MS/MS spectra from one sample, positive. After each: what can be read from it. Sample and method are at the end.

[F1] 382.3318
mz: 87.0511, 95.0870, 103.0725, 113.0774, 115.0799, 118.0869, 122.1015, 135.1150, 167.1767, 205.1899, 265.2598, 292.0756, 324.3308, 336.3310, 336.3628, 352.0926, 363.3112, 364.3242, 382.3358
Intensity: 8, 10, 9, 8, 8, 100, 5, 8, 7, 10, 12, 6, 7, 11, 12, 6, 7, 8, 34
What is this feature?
Tentatively the lipid FA 18:1 amide of valine (C23H43NO3, [M+H]+). Confidence 0.50. tR 447 s.
Annotated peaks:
- 118.0869 = C5H12NO2+
- 382.3358 = precursor

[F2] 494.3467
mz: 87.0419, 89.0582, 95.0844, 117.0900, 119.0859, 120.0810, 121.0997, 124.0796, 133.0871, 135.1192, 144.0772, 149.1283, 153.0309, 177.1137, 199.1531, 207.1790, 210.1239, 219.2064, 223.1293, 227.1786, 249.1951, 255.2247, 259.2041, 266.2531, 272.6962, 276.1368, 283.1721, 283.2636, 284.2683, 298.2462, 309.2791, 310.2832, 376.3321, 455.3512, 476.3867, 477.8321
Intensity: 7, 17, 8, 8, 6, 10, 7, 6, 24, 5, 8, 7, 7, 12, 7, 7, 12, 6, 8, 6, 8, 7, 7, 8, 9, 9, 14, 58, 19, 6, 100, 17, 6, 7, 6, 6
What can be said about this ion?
Best ion formula, uncertain: C28H48NO6+. This scan alone may not settle the call. Confidence 0.80. tR 448 s.
Annotated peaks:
- 119.0859 = C9H11+
- 120.0810 = C8H10N+
- 210.1239 = C12H18O3+•
- 227.1786 = C17H23+
- 283.2636 = C18H35O2+
- 309.2791 = C20H37O2+

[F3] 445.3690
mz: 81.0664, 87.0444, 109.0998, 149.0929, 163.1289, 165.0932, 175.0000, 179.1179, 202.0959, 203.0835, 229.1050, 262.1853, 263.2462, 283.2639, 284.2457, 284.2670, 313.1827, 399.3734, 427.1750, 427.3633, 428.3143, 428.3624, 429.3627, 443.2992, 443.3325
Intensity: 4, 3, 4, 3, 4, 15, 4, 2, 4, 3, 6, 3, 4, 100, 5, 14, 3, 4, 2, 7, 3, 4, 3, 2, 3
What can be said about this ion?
Ion formula C29H49O3+; adduct and structure open. This scan alone may not settle the call. Confidence 0.92. tR 448 s.
Annotated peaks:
- 283.2639 = C18H35O2+

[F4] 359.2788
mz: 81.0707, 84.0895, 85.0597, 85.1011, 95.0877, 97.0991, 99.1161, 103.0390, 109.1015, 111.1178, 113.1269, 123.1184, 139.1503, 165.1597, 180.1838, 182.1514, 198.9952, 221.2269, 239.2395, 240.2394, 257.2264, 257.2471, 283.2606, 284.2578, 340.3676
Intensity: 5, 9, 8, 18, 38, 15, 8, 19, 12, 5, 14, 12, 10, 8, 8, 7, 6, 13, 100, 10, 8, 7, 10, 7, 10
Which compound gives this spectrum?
Best ion formula, uncertain: C20H39O5+. This scan alone may not settle the call. Some main peaks are unassigned, so the spectrum may be mixed. tR 449 s.

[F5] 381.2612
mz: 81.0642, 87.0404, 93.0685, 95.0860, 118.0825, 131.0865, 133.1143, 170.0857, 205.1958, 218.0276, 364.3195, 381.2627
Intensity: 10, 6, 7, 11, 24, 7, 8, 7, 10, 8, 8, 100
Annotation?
Best ion formula, uncertain: C20H38NaO5+. This ion alone may not settle the call. tR 449 s.

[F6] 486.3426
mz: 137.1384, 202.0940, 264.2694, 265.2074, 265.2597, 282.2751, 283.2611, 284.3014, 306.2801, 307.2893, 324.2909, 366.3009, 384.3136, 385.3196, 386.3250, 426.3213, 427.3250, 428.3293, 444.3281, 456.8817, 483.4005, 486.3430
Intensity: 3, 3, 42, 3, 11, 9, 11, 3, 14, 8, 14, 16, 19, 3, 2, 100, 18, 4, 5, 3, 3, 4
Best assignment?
Tentatively [(2S,3S,4R)-2-acetamido-3,4-diacetyloxyoctadecyl] acetate, CCCCCCCCCCCCCCC(OC(C)=O)C(OC(C)=O)C(COC(C)=O)NC(C)=O or a related isomer (C26H47NO7, [M+H]+). Class: Carboxylic acids and derivatives. Confidence 0.57. tR 452 s.
Ranked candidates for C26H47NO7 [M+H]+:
- [(2S,3S,4R)-2-acetamido-3,4-diacetyloxyoctadecyl] acetate, CCCCCCCCCCCCCCC(OC(C)=O)C(OC(C)=O)C(COC(C)=O)NC(C)=O 0.57
- CC(=O)NC(COC(C)=O)C(OC(C)=O)C(CCCCCCCCCCCC(C)C)OC(C)=O (in silico) 0.05
- other 0.38
Annotated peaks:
- 264.2694 = C18H34N+
- 306.2801 = C20H36NO+
- 324.2909 = C20H38NO2+
- 366.3009 = C22H40NO3+
- 384.3136 = C22H42NO4+
- 426.3213 = C24H44NO5+ loss of C2H4O2
- 486.3430 = precursor

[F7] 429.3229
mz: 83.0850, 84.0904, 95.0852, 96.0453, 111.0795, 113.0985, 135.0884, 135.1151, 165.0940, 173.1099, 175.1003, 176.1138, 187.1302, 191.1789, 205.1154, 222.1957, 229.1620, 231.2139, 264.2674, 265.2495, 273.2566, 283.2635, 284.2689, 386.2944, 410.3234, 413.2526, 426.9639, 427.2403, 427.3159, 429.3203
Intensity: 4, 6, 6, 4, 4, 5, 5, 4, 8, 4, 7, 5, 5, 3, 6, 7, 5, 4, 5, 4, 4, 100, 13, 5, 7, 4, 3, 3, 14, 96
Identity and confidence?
Best ion formula, uncertain: C24H45O6+. This scan alone may not settle the call. Confidence 0.80. tR 452 s.
Annotated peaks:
- 95.0852 = C7H11+
- 111.0795 = C7H11O+
- 283.2635 = C18H35O2+

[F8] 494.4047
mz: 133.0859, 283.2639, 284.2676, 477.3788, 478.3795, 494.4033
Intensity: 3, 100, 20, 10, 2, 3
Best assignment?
Ion formula C26H56NO7+; adduct and structure open. Some main peaks are unassigned, so the spectrum may be mixed. tR 454 s.

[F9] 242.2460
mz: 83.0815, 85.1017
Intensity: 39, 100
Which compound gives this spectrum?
Best ion formula, uncertain: C15H32NO+. This scan alone may not settle the call. Confidence 0.89. tR 454 s.
Annotated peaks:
- 85.1017 = C6H13+

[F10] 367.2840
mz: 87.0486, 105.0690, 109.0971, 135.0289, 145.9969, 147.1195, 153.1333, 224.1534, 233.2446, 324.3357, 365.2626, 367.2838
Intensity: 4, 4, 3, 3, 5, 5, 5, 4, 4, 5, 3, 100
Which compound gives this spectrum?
Best ion formula, uncertain: C22H39O4+. This scan alone may not settle the call. tR 460 s.

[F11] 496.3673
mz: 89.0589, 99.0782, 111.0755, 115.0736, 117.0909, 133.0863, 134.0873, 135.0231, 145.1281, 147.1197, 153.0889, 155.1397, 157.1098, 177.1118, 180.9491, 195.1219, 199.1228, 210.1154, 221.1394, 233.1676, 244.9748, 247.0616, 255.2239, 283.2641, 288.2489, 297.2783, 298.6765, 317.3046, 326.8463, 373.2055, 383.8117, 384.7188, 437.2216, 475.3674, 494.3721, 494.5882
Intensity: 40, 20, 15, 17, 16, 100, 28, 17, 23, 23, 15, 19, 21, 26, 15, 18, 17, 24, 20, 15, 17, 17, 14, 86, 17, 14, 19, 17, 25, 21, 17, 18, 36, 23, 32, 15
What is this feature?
Fragments with one fitting formula: 89.0589 C4H9O2+. No confident formula. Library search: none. tR 460 s.

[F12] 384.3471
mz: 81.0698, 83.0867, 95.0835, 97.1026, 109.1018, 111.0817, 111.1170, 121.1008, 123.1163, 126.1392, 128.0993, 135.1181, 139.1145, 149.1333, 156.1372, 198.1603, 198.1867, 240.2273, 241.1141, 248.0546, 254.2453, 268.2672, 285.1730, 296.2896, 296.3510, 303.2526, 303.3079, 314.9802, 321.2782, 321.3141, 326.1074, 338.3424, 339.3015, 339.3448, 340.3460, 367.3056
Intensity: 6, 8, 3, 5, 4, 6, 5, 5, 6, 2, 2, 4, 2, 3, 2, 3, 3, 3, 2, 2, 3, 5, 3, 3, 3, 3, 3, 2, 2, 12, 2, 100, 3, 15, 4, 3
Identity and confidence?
Ion formula C23H46NO3+; adduct and structure open. This scan alone may not settle the call. Confidence 0.97. tR 461 s.
Annotated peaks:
- 81.0698 = C6H9+
- 109.1018 = C8H13+
- 111.1170 = C8H15+
- 121.1008 = C9H13+
- 123.1163 = C9H15+
- 321.3141 = C22H41O+ loss of CH5NO2
- 338.3424 = C22H44NO+ loss of CH2O2

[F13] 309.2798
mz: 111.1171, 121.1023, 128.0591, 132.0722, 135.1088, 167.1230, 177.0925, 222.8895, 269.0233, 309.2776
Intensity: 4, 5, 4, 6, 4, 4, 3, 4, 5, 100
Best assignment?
Ion formula C20H37O2+; adduct and structure open. This scan alone may not settle the call. tR 462 s.

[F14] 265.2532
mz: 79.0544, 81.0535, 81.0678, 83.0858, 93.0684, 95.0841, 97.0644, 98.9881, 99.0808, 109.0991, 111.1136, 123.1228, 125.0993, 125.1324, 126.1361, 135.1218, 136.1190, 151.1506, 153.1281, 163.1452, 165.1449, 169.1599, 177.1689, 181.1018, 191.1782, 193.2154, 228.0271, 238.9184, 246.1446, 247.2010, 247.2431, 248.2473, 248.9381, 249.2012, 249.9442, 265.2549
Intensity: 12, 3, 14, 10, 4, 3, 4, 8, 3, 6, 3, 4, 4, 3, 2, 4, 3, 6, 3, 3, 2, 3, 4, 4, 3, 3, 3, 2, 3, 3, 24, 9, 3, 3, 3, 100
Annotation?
Losses from the precursor: H2O to 247.2431. Fragments with one fitting formula: 169.1599 C11H21O+, 153.1281 C10H17O+, 125.1324 C9H17+, 99.0808 C6H11O+, 83.0858 C6H11+, 79.0544 C6H7+. No confident formula. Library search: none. tR 462 s.

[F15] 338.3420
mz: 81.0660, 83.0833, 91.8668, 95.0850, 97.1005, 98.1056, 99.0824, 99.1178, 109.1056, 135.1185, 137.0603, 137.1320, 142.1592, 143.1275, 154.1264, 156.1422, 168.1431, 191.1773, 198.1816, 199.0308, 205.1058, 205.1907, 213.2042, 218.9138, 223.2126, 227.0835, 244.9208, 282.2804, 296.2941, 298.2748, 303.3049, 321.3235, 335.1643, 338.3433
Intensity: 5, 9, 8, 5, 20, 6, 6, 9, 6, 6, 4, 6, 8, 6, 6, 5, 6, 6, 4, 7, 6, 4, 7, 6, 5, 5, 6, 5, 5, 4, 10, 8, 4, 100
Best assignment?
Best ion formula, uncertain: C22H44NO+. tR 462 s.

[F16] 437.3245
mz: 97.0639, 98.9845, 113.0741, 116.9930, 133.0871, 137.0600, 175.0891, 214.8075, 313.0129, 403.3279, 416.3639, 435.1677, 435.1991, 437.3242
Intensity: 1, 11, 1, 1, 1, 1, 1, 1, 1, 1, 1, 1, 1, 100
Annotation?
Best ion formula, uncertain: C24H46NaO5+. This ion alone may not settle the call. Confidence 0.64. tR 464 s.
Annotated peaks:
- 97.0639 = C6H9O+
- 137.0600 = C8H9O2+
- 437.3242 = precursor

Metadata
Species: Homo sapiens
Mass spectrometer: maXis
Study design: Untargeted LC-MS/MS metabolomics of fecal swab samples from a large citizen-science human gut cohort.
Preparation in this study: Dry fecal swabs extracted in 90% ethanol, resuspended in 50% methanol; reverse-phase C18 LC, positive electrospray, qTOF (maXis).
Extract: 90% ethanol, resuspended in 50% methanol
Clinical group: unhealthy (not otherwise specified)
Material: feces
Data set: AmericanGut3K dataset
